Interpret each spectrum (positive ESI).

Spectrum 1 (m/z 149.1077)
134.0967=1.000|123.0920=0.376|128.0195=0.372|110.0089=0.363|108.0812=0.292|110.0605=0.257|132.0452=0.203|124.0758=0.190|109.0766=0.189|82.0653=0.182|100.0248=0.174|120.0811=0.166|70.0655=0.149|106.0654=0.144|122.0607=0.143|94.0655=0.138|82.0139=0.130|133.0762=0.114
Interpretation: The ion is C9H13N2+. Eluted at 0.7 min.

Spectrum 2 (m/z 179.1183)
163.1231=1.000|111.0919=0.668 (C6H11N2+ (loss of C4H4O))|136.0761=0.429 (C8H10NO+ (loss of C2H5N))|163.0867=0.355 (C9H11N2O+ (loss of CH4))|164.0708=0.345|135.0558=0.304 (C7H7N2O+ (loss of C3H8))|70.0656=0.280 (C4H8N+)|164.1072=0.242|122.0602=0.188 (C7H8NO+ (loss of C3H7N))|165.0660=0.183|121.0843=0.183|153.1024=0.182 (C8H13N2O+ (loss of C2H2))|135.0922=0.175 (C8H11N2+ (loss of C2H4O))|164.1264=0.161|84.0809=0.154 (C5H10N+ (loss of C5H5NO))|137.0712=0.151 (C7H9N2O+ (loss of C3H6))|150.0553=0.144|109.0764=0.141 (C6H9N2+ (loss of C4H6O))
Interpretation: Best ion formula, uncertain: C10H15N2O+. May be an in-source fragment. Confidence 0.76. Eluted at 0.7 min.

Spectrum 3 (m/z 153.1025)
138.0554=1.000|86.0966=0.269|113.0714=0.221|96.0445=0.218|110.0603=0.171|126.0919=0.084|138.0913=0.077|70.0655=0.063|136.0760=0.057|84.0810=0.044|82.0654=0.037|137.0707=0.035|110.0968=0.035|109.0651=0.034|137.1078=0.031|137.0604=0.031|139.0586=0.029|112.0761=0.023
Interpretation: The ion is C8H13N2O+. Some main peaks are unassigned, so the spectrum may be mixed. Eluted at 0.8 min.

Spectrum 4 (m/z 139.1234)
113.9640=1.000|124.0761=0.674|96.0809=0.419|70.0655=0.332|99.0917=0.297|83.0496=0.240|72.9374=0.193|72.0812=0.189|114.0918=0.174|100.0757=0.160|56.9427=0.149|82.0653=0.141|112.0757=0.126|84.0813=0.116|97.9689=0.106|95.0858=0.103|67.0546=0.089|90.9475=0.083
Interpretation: The ion is C8H15N2+. This scan alone may not settle the call. Some main peaks are unassigned, so the spectrum may be mixed. Eluted at 0.7 min.

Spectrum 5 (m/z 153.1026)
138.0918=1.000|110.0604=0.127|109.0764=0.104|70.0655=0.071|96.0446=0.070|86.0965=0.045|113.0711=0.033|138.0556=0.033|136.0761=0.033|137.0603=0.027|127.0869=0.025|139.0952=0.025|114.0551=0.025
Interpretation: The ion is C8H13N2O+. Eluted at 0.6 min.

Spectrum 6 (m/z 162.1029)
162.1029=1.000 (C9H12N3+ (precursor))|95.0606=0.189 (C5H7N2+ (loss of C4H5N))|135.0918=0.020 (C8H11N2+ (loss of HCN))|146.0597=0.013|82.0655=0.012 (C5H8N+ (loss of C4H4N2))|144.0811=0.012|80.0497=0.011 (C5H6N+ (loss of C4H6N2))|121.0763=0.010 (C7H9N2+ (loss of C2H3N))|82.0530=0.010|92.8692=0.009|67.0328=0.008
Interpretation: Tentatively 5-(2-pyrrol-1-ylethyl)-1H-imidazole, c1ccn(CCc2cnc[nH]2)c1 (C9H11N3, [M+H]+). Confidence 0.69. Eluted at 0.6 min.
Structure candidates for C9H11N3 [M+H]+, most likely first: 5-(2-pyrrol-1-ylethyl)-1H-imidazole, c1ccn(CCc2cnc[nH]2)c1: 0.69; something else: 0.31

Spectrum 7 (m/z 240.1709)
70.0655=1.000 (C4H8N+)|129.1026=0.551 (C6H13N2O+)|115.0868=0.358 (C5H11N2O+)|86.0603=0.352 (C4H8NO+)|197.0924=0.280|225.1599=0.279|112.0761=0.245 (C6H10NO+)|140.0710=0.189 (C7H10NO2+)|72.0811=0.171 (C4H10N+)|100.0758=0.166 (C5H10NO+)|127.0870=0.155 (C6H11N2O+)|183.1500=0.132 (C10H19N2O+ (loss of C2H3NO))|86.0966=0.131 (C5H12N+)|143.1182=0.102 (C7H15N2O+ (loss of C5H7NO))|84.0809=0.094 (C5H10N+)|143.0820=0.093 (C6H11N2O2+ (loss of C6H11N))|116.0708=0.090 (C5H10NO2+)|195.1133=0.086 (C10H15N2O2+ (loss of C2H7N))
Interpretation: Best ion formula, uncertain: C12H22N3O2+. Confidence 0.51. Eluted at 0.6 min.

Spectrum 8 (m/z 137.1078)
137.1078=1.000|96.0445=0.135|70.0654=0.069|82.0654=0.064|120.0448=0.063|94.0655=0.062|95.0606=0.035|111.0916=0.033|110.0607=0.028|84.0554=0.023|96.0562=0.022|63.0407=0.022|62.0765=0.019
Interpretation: Best ion formula, uncertain: C8H13N2+. Eluted at 0.6 min.

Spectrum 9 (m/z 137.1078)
70.0656=1.000 (C4H8N+ (loss of C4H5N))|94.0655=0.800 (C6H8N+ (loss of C2H5N))|98.0605=0.344|111.0920=0.268 (C6H11N2+ (loss of C2H2))|122.0604=0.226|82.0653=0.220 (C5H8N+ (loss of C3H5N))|112.0761=0.202|122.0968=0.196|97.0762=0.193 (C5H9N2+ (loss of C3H4))|96.0445=0.175|110.0841=0.167|83.0606=0.142 (C4H7N2+ (loss of C4H6))|108.0446=0.137|110.0718=0.120|55.0548=0.117 (C4H7+ (loss of C4H6N2))|80.0498=0.111 (C5H6N+ (loss of C3H7N))|81.0343=0.097|121.0764=0.086 (C7H9N2+ (loss of CH4))
Interpretation: Best ion formula, uncertain: C8H13N2+. Confidence 0.80. Eluted at 0.6 min.

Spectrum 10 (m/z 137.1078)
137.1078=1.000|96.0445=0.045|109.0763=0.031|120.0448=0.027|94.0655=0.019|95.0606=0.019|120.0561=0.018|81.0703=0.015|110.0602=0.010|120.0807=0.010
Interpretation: Best ion formula, uncertain: C8H13N2+. Eluted at 0.6 min.

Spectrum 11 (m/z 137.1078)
96.0809=1.000 (C6H10N+ (loss of C2H3N))|97.0761=0.350 (C5H9N2+ (loss of C3H4))|94.0652=0.328 (C6H8N+ (loss of C2H5N))|122.0604=0.327|122.0968=0.284|72.0810=0.272 (C4H10N+ (loss of C4H3N))|70.0656=0.250 (C4H8N+ (loss of C4H5N))|111.0920=0.249 (C6H11N2+ (loss of C2H2))|98.0603=0.205|112.0758=0.202|83.0604=0.184 (C4H7N2+ (loss of C4H6))|111.0555=0.169|121.0762=0.165 (C7H9N2+ (loss of CH4))|98.0968=0.163 (C6H12N+ (loss of C2HN))|111.9685=0.130|67.0545=0.120 (C5H7+ (loss of C3H6N2))|80.0498=0.115 (C5H6N+ (loss of C3H7N))|100.0670=0.110
Interpretation: Best ion formula, uncertain: C8H13N2+. Confidence 0.80. Eluted at 0.7 min.

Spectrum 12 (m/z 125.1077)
125.1077=1.000 (C7H13N2+ (precursor))|84.9599=0.115|83.0606=0.097 (C4H7N2+ (loss of C3H6))|82.0654=0.077 (C5H8N+ (loss of C2H5N))|97.0762=0.042 (C5H9N2+ (loss of C2H4))|70.0655=0.032 (C4H8N+ (loss of C3H5N))|80.0498=0.030 (C5H6N+ (loss of C2H7N))|84.0810=0.021 (C5H10N+ (loss of C2H3N))|110.0838=0.020|98.0602=0.012|108.0812=0.012 (C7H10N+ (loss of NH3))|56.9651=0.010
Interpretation: Best ion formula, uncertain: C7H13N2+. Confidence 0.61. Eluted at 0.6 min.

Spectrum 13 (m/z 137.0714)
98.0602=1.000 (C5H8NO+ (loss of C2HN))|122.0969=0.364|81.0337=0.348 (C5H5O+ (loss of C2H4N2))|84.0558=0.344|85.0762=0.320|80.0497=0.292 (C5H6N+ (loss of C2H3NO))|70.0655=0.283 (C4H8N+ (loss of C3HNO))|55.0548=0.207 (C4H7+ (loss of C3H2N2O))|104.0119=0.141|96.0556=0.132|97.0759=0.129|96.0680=0.128|106.0259=0.125|69.0547=0.119
Interpretation: Best ion formula, uncertain: C7H9N2O+. Confidence 0.72. Eluted at 0.6 min.

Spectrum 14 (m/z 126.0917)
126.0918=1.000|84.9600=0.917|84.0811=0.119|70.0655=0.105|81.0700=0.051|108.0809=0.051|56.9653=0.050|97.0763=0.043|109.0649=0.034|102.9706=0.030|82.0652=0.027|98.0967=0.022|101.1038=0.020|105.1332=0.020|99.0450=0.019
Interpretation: The ion is C7H12NO+. This scan alone may not settle the call. Eluted at 0.7 min.

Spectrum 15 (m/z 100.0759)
74.0968=1.000|71.0495=0.966 (C4H7O+ (loss of CH3N))|84.0812=0.875|60.0448=0.697 (C2H6NO+ (loss of C3H4))|57.0340=0.598 (C3H5O+ (loss of C2H5N))|58.0657=0.326 (C3H8N+ (loss of C2H2O))|74.0604=0.276 (C3H8NO+ (loss of C2H2))|71.0862=0.225|56.0500=0.203 (C3H6N+ (loss of C2H4O))|70.0374=0.198
Interpretation: The ion is C5H10NO+. Confidence 0.99. Eluted at 0.6 min.

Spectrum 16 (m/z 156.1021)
138.0554=1.000|156.1023=0.819 (C8H14NO2+ (precursor))|86.0967=0.714 (C5H12N+ (loss of C3H2O2))|110.0604=0.536 (C6H8NO+ (loss of C2H6O))|110.0968=0.408 (C7H12N+ (loss of CH2O2))|138.0917=0.383 (C8H12NO+ (loss of H2O))|113.0711=0.220|96.0448=0.211 (C5H6NO+ (loss of C3H8O))|82.0653=0.201 (C5H8N+ (loss of C3H6O2))|70.0655=0.143 (C4H8N+ (loss of C4H6O2))|113.1077=0.143|114.0917=0.135 (C6H12NO+ (loss of C2H2O))|96.0809=0.135 (C6H10N+ (loss of C2H4O2))|112.0760=0.131 (C6H10NO+ (loss of C2H4O))|139.0588=0.130|127.1234=0.129|139.0870=0.111|100.0758=0.098 (C5H10NO+ (loss of C3H4O))
Interpretation: The ion is C8H14NO2+. Confidence 1.00. Eluted at 0.8 min.

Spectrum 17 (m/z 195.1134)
179.0819=1.000 (C9H11N2O2+ (loss of CH4))|179.1181=0.794|70.0655=0.559 (C4H8N+)|151.0870=0.559 (C8H11N2O+ (loss of C2H4O))|152.0711=0.449 (C8H10NO2+ (loss of C2H5N))|169.0974=0.304 (C8H13N2O2+ (loss of C2H2))|162.0553=0.235|167.1177=0.205 (C9H15N2O+ (loss of CO))|84.0806=0.183 (C5H10N+)|98.0599=0.164 (C5H8NO+ (loss of C5H7NO))|137.0710=0.151 (C7H9N2O+ (loss of C3H6O))|137.1076=0.145 (C8H13N2+ (loss of C2H2O2))|180.1017=0.130|134.0600=0.113 (C8H8NO+ (loss of C2H7NO))|180.0650=0.106|151.1225=0.104 (C9H15N2+ (loss of CO2))|72.0811=0.101 (C4H10N+)|165.1019=0.101 (C9H13N2O+ (loss of CH2O))
Interpretation: Best ion formula, uncertain: C10H15N2O2+. This scan alone may not settle the call. Confidence 0.74. Eluted at 0.7 min.
Structure candidates for C10H14N2O2 [M+H]+, most likely first: O=C1C2CCCN2C(=O)C2CCCN12: 0.17; something else: 0.83

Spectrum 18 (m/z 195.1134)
70.0656=1.000 (C4H8N+)|179.1180=0.949|134.0968=0.857 (C9H12N+ (loss of CH3NO2))|151.0868=0.627 (C8H11N2O+ (loss of C2H4O))|179.0816=0.620 (C9H11N2O2+ (loss of CH4))|125.0712=0.373 (C6H9N2O+ (loss of C4H6O))|120.0811=0.259 (C8H10N+ (loss of C2H5NO2))|72.0811=0.214 (C4H10N+)|129.1025=0.194 (C6H13N2O+ (loss of C4H2O))|86.0967=0.193 (C5H12N+)|94.0652=0.191 (C6H8N+)|71.0689=0.187|181.0973=0.169 (C9H13N2O2+ (loss of CH2))|180.1020=0.168|152.0710=0.161 (C8H10NO2+ (loss of C2H5N))|123.0918=0.148 (C7H11N2+ (loss of C3H4O2))|152.1073=0.148 (C9H14NO+ (loss of HNCO))|135.1007=0.146
Interpretation: Tentatively O=C1C2CCCN2C(=O)C2CCCN12 or a related isomer (C10H14N2O2, [M+H]+). Confidence 0.51. Eluted at 0.8 min.
Structure candidates for C10H14N2O2 [M+H]+, most likely first: O=C1C2CCCN2C(=O)C2CCCN12: 0.33; something else: 0.67

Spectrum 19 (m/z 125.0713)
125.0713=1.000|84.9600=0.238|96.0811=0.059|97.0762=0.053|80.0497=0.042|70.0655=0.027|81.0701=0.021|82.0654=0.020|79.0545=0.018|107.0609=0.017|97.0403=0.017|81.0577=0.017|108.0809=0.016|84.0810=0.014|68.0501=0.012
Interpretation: Best ion formula, uncertain: C6H9N2O+. Eluted at 0.7 min.

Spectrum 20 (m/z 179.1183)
163.1232=1.000|111.0921=0.372 (C6H11N2+ (loss of C4H4O))|163.0869=0.302 (C9H11N2O+ (loss of CH4))|136.0761=0.298 (C8H10NO+ (loss of C2H5N))|164.0705=0.265|164.1074=0.217|137.0713=0.210 (C7H9N2O+ (loss of C3H6))|135.0556=0.209 (C7H7N2O+ (loss of C3H8))|70.0655=0.190 (C4H8N+)|121.0844=0.187|122.0601=0.159 (C7H8NO+ (loss of C3H7N))|120.0809=0.148 (C8H10N+ (loss of C2H5NO))|150.0917=0.132 (C9H12NO+ (loss of CH3N))|164.1265=0.130|153.1025=0.128 (C8H13N2O+ (loss of C2H2))|150.0555=0.127|84.0810=0.124 (C5H10N+ (loss of C5H5NO))|109.0763=0.122 (C6H9N2+ (loss of C4H6O))
Interpretation: Best ion formula, uncertain: C10H15N2O+. May be an in-source fragment. Confidence 0.76. Eluted at 0.7 min.

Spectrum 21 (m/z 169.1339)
154.0867=1.000|72.0811=0.963 (C4H10N+ (loss of C5H7NO))|70.0655=0.867 (C4H8N+ (loss of C5H9NO))|111.0807=0.586 (C7H11O+ (loss of C2H6N2))|125.0964=0.483 (C8H13O+ (loss of CH4N2))|112.0761=0.430 (C6H10NO+ (loss of C3H7N))|126.0917=0.427 (C7H12NO+ (loss of C2H5N))|100.1123=0.324 (C6H14N+ (loss of C3H3NO))|84.0809=0.300 (C5H10N+ (loss of C4H7NO))|126.0554=0.298|129.1023=0.240 (C6H13N2O+ (loss of C3H4))|154.1232=0.229|153.1024=0.214 (C8H13N2O+ (loss of CH4))|69.0702=0.190 (C5H9+)|143.1185=0.184 (C7H15N2O+ (loss of C2H2))|93.0701=0.182 (C7H9+ (loss of C2H8N2O))|83.0855=0.180 (C6H11+ (loss of C3H6N2O))|107.0855=0.155 (C8H11+ (loss of CH6N2O))
Interpretation: Likely formula C9H16N2O ([M+H]+, ion C9H17N2O+). Confidence 0.85. Eluted at 0.8 min.

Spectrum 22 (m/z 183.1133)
112.0759=1.000 (C6H10NO+ (loss of C3H5NO))|70.0656=0.693 (C4H8N+)|155.1182=0.649 (C8H15N2O+ (loss of CO))|140.0709=0.518 (C7H10NO2+ (loss of C2H5N))|154.0863=0.181 (C8H12NO2+ (loss of CH3N))|126.0918=0.174 (C7H12NO+ (loss of C2H3NO))|115.0869=0.162 (C5H11N2O+ (loss of C4H4O))|84.0810=0.138 (C5H10N+ (loss of C4H5NO2))|72.0813=0.138 (C4H10N+)|139.0870=0.116 (C7H11N2O+ (loss of C2H4O))|168.1023=0.108|167.1181=0.107|100.0757=0.105 (C5H10NO+ (loss of C4H5NO))|168.1385=0.105|86.0967=0.101 (C5H12N+ (loss of C4H3NO2))|125.1076=0.099 (C7H13N2+ (loss of C2H2O2))|143.1183=0.090|98.0603=0.084 (C5H8NO+ (loss of C4H7NO))
Interpretation: Best ion formula, uncertain: C9H15N2O2+. Confidence 0.76. Eluted at 0.7 min.

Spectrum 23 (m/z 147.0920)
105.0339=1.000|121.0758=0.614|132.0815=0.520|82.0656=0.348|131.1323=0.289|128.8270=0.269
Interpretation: Best ion formula, uncertain: C9H11N2+. This scan alone may not settle the call. Some main peaks are unassigned, so the spectrum may be mixed. Eluted at 0.8 min.

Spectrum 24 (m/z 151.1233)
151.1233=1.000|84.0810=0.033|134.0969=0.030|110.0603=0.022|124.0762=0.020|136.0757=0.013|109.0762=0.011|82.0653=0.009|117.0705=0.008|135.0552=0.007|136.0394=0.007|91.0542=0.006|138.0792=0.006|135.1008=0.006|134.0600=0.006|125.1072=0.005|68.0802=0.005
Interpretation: The ion is C9H15N2+. Eluted at 0.7 min.

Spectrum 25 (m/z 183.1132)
113.9640=1.000|183.1134=0.869 (C9H15N2O2+ (precursor))|70.0655=0.766 (C4H8N+)|165.0659=0.598|165.1026=0.496 (C9H13N2O+ (loss of H2O))|124.0763=0.417 (C7H10NO+ (loss of C2H5NO))|138.0921=0.338 (C8H12NO+ (loss of CH3NO))|166.1232=0.290|166.0864=0.252 (C9H12NO2+ (loss of NH3))|137.0713=0.250 (C7H9N2O+ (loss of C2H6O))|141.9594=0.247|110.0604=0.223 (C6H8NO+ (loss of C3H7NO))|86.0965=0.204 (C5H12N+ (loss of C4H3NO2))|141.1028=0.189 (C7H13N2O+ (loss of C2H2O))|152.0708=0.179 (C8H10NO2+ (loss of CH5N))|84.0809=0.167 (C5H10N+ (loss of C4H5NO2))|72.0812=0.164 (C4H10N+)|131.9749=0.141
Interpretation: Best ion formula, uncertain: C9H15N2O2+. This scan alone may not settle the call. Confidence 0.85. Eluted at 0.7 min.

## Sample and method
Organism or sample type: Homo sapiens
Mass spectrometer: Q Exactive
Run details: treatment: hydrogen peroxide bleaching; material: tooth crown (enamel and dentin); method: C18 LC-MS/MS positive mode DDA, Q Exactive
Project: phase 3 300 human teeth samples
Repository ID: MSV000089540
